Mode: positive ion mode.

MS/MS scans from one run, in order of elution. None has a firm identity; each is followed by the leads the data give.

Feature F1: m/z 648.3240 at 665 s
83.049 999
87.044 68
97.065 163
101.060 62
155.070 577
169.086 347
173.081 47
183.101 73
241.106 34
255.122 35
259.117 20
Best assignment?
Likely formula C30H46O14 ([M+NH4]+, ion C30H50NO14+). Likely class: Carboxylic acids and derivatives.
Peaks: 83.049 = C5H7O+; 87.044 = C4H7O2+; 97.065 = C6H9O+; 101.060 = C5H9O2+; 155.070 = C8H11O3+; 169.086 = C9H13O3+; 173.081 = C8H13O4+; 183.101 = C10H15O3+

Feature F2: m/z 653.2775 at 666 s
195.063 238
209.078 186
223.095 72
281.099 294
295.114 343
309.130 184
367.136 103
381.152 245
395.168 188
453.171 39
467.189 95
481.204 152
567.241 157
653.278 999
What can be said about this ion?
Best ion formula, uncertain: C30H46NaO14+.
Peaks: 195.063 = C8H12NaO4+; 209.078 = C9H14NaO4+; 223.095 = C10H16NaO4+; 281.099 = C12H18NaO6+; 295.114 = C13H20NaO6+; 309.130 = C14H22NaO6+; 367.136 = C16H24NaO8+; 381.152 = C17H26NaO8+; 453.171 = C20H30NaO10+; 653.278 = C30H46NaO14+ precursor

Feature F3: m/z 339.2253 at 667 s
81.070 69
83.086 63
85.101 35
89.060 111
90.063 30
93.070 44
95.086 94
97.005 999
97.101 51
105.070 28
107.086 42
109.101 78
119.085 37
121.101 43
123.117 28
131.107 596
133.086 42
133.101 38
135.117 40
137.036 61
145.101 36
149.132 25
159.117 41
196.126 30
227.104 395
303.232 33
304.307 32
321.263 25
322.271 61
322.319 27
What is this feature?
Low-mass fragments fit 109.101 C8H13+, 97.101 C7H13+, 95.086 C7H11+, 89.060 C4H9O2+, 83.086 C6H11+, 81.070 C6H9+.
